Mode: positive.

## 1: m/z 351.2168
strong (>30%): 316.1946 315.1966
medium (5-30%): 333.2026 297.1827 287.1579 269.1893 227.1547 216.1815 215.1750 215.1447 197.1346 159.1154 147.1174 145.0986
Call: C20H31O5+; most likely C20H30O5 as [M+H]+. No structure assigned. Elutes at 3.0 min.

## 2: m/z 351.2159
strong (>30%): 315.1931 [C20H27O3+ (loss of 2 H2O)] 297.1856 [C20H25O2+ (loss of 3 H2O)]
medium (5-30%): 349.1779 316.1959 304.1914 274.1790 259.1287 219.1126 216.1385 215.1785 [C16H23+] 195.1117 182.0443 133.0963 123.1173 [C9H15+]
Call: C20H31O5+; most likely C20H30O5 as [M+H]+. No structure assigned. (p = 0.84). Elutes at 3.0 min.

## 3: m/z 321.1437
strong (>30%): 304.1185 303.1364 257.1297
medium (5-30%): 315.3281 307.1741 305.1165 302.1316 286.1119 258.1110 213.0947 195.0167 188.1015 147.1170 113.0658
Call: Ion formula probably C16H21N2O5+. Elutes at 3.0 min.

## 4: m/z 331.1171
strong (>30%): 313.1077 [C18H17O5+ (loss of H2O)] 295.0951 [C18H15O4+ (loss of 2 H2O)] 271.0948 [C16H15O4+ (loss of C2H4O2)] 253.0863 [C16H13O3+ (loss of C2H6O3)]
medium (5-30%): 329.1564 314.1105 311.1017 296.0972 267.1026 254.0881 225.0867 211.0751 [C14H11O2+] 210.0686 149.0572
Call: C18H19O6+; most likely C18H18O6 as [M+H]+. No structure assigned. A better scan would help confirm this. (p = 0.76). Elutes at 3.0 min.
Ranked candidates for C18H18O6 [M+H]+: 0.16 Deoxyfrenolicin, CCCC1OC(CC(=O)O)CC2=C1C(=O)c1c(O)cccc1C2=O | 0.84 not listed

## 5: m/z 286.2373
strong (>30%): 286.2345 [C16H32NO3+ precursor] 268.2260 [C16H30NO2+ (loss of H2O)]
medium (5-30%): 116.0697 [C5H10NO2+]
weak (<5%): 268.1612 268.1076 250.2100 244.1356 181.0385 167.1278 137.1285 129.0977 109.0873 93.0461 83.0727
Call: C16H32NO3+; most likely C16H31NO3 as [M+H]+. No structure assigned. (p = 0.72). Elutes at 3.1 min.

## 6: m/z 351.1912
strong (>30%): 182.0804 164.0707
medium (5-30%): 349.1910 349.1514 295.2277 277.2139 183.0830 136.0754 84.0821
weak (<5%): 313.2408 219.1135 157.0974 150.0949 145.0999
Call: Candidate ion formulas, none certain: C18H27N2O5+ 0.27. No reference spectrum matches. Elutes at 3.1 min.

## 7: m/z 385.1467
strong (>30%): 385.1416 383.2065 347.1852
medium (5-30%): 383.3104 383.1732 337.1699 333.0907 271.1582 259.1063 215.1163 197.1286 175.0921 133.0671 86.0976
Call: Formula: undetermined. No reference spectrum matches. Elutes at 3.1 min.

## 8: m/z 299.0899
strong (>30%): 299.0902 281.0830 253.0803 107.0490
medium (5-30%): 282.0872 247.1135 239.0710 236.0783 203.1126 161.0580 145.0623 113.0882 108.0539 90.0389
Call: Composition C17H15O5+; not identified further. Elutes at 3.1 min.

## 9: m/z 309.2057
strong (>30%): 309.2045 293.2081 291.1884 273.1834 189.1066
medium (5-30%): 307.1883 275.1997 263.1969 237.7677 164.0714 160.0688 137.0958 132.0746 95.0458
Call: Composition C18H29O4+; not identified further. Some main peaks are unassigned, so the spectrum may be mixed. Elutes at 3.1 min.

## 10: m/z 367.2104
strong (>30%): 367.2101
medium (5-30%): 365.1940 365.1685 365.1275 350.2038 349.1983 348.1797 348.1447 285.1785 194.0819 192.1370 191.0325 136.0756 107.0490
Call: Ion formula probably C20H31O6+. Elutes at 3.1 min.

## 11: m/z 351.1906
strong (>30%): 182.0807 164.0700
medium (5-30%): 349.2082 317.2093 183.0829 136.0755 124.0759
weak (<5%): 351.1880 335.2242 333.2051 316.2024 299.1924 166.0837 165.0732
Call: By mass alone: 136.0755 C8H10NO+, 124.0759 C7H10NO+. Possible markers: 136.0755 (tyrosine immonium). Formula: undetermined. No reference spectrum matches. Elutes at 3.2 min.

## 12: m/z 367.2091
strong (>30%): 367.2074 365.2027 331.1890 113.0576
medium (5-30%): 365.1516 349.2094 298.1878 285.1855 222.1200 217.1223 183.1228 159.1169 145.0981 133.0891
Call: Ion formula probably C20H31O6+. The call may need more than this one scan. Some main peaks are unassigned, so the spectrum may be mixed. Elutes at 3.2 min.

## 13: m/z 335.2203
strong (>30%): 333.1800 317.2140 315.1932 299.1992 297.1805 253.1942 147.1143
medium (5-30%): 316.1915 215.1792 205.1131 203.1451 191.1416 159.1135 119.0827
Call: C20H31O4+; most likely C20H30O4 as [M+H]+. No structure assigned. Elutes at 3.2 min.

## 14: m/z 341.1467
strong (>30%): 341.1467 [C17H22N2NaO4+ precursor] 217.0704 [C10H12NNaO3+•]
medium (5-30%): 339.2383 339.2112 339.1703 301.1585 294.1851 148.0675
weak (<5%): 295.1814 242.1149 226.1038 [C9H17NNaO4+] 184.0438 165.1010 [C9H13N2O+] 116.0729
Call: C17H22N2NaO4+; most likely C17H22N2O4 as [M+Na]+. No structure assigned. This ion alone may not settle the call. (p = 0.89). Elutes at 3.2 min.

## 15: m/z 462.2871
strong (>30%): 150.0572 [C5H12NO2S+]
medium (5-30%): 462.2832 [C23H44NO6S+ precursor] 444.2407 314.2081 [C20H28NO2+] 309.1409 133.0312 [C5H9O2S+] 104.0522 [C4H10NS+] 99.0835
weak (<5%): 445.2884 429.2862 215.1018 189.1125 [C9H17O4+] 125.0957 [C8H13O+] 95.0546
Call: Ion formula probably C23H44NO6S+. A better scan would help confirm this. (p = 0.69). Elutes at 3.2 min.

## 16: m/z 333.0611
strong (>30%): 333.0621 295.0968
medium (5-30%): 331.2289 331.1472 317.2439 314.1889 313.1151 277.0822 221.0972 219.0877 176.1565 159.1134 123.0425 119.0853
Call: Composition C12H14N4NaO4S+; not identified further. This ion alone may not settle the call. Elutes at 3.3 min.

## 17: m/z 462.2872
strong (>30%): 150.0574 [C5H12NO2S+]
medium (5-30%): 462.2852 [C23H44NO6S+ precursor] 460.7199 460.2836 414.1506 409.2757 277.2185 [C15H33O2S+] 156.0766 152.0562 151.0586 136.0610 133.0314 [C5H9O2S+] 120.0841 [C5H14NS+] 104.0506
Call: Ion formula probably C23H44NO6S+. A better scan would help confirm this. (p = 0.71). Elutes at 3.3 min.

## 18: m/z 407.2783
strong (>30%): 371.2579 [C24H35O3+ (loss of 2 H2O)] 353.2480 [C24H33O2+ (loss of 3 H2O)]
medium (5-30%): 389.2694 [C24H37O4+ (loss of H2O)] 372.2605 354.2490 335.2324 271.1690 270.1974 [C19H26O+•] 255.1735 253.1918 252.1852 211.1479 [C16H19+] 171.1167 [C13H15+] 169.1004 [C13H13+]
Call: [M+H]+ of C24H38O5; a weak lead is 3-Dehydrocholic acid, CC(CCC(=O)O)C1CCC2C3C(O)CC4CC(=O)CCC4(C)C3CC(O)C12C or something close to it. Class: Steroids and steroid derivatives. (p = 0.51). Elutes at 3.3 min.
Ranked candidates for C24H38O5 [M+H]+: 0.12 3-Dehydrocholic acid, CC(CCC(=O)O)C1CCC2C3C(O)CC4CC(=O)CCC4(C)C3CC(O)C12C | 0.88 not listed

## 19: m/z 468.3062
strong (>30%): 468.3077 [C24H42N3O6+ precursor] 156.0753 [C6H10N3O2+]
medium (5-30%): 466.2849 344.1685 110.0698 [C5H8N3+]
weak (<5%): 465.2377 421.1802 371.2688 [C23H35N2O2+ (loss of CH7NO4)] 345.1816 335.2337 251.1753 [C14H23N2O2+] 189.1081 157.1028 97.1042
Call: Composition C24H42N3O6+; not identified further. A better scan would help confirm this. (p = 0.90). Elutes at 3.3 min.

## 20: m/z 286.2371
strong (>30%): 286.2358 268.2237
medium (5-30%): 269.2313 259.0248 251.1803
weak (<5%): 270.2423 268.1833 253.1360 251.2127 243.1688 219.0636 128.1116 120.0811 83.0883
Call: Composition C16H32NO3+; not identified further. Elutes at 3.3 min.

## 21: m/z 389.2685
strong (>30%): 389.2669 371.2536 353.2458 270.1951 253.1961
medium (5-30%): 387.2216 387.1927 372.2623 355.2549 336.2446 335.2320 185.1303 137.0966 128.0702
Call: Composition C24H37O4+; not identified further. A better scan would help confirm this. Elutes at 3.4 min.

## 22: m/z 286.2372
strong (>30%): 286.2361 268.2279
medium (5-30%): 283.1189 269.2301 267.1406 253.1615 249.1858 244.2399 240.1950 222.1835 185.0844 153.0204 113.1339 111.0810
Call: C16H32NO3+; most likely C16H31NO3 as [M+H]+. No structure assigned. Elutes at 3.4 min.

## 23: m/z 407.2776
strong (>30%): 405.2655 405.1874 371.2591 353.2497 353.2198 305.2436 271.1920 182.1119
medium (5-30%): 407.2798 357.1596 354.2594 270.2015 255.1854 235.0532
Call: Composition C24H39O5+; not identified further. A better scan would help confirm this. Some main peaks are unassigned, so the spectrum may be mixed. Elutes at 3.4 min.

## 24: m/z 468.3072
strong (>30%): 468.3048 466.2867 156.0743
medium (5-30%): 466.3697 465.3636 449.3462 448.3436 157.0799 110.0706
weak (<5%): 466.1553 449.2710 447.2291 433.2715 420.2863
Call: Ion formula probably C22H47NO7P+. A better scan would help confirm this. Some main peaks are unassigned, so the spectrum may be mixed. Elutes at 3.4 min.

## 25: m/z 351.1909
strong (>30%): 182.0810 [C9H12NO3+] 164.0710
medium (5-30%): 332.1388 183.0851 165.0728 136.0743 [C8H10NO+] 124.0751 [C7H10NO+]
weak (<5%): 351.1930 [C18H27N2O5+ precursor] 349.1453 295.2286 226.0537 205.0943 146.0591 [C9H8NO+] 130.0648
Call: Ion formula probably C18H27N2O5+. A better scan would help confirm this. (p = 0.79). Elutes at 3.4 min.

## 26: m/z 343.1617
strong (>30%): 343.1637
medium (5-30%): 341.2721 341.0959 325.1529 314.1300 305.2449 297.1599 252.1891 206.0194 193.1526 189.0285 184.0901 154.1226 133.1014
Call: Composition C17H24N2NaO4+; not identified further. This ion alone may not settle the call. Elutes at 3.4 min.

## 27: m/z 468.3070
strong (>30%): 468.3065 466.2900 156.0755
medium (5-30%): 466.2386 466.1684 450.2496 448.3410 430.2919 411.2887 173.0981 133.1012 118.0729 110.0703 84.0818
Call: Composition C22H47NO7P+; not identified further. A better scan would help confirm this. Elutes at 3.4 min.

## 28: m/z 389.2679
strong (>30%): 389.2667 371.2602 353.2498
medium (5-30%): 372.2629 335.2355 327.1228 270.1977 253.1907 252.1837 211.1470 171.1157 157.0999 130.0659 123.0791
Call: Composition C24H37O4+; not identified further. Elutes at 3.4 min.

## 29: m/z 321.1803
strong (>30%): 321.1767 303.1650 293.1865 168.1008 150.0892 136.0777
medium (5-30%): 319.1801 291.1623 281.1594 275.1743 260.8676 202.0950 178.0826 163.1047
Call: Neutral losses: CH2O2 to 275.1743. Formula: undetermined. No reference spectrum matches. Elutes at 3.4 min.

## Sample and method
Organism: Mus musculus
Acquired on: Bruker impact HD (Q-TOF)
Preparation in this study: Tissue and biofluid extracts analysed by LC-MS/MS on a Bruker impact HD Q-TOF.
Treatment: saline (vehicle control)
Material: feces
Time: embryonic day 17.5
Title: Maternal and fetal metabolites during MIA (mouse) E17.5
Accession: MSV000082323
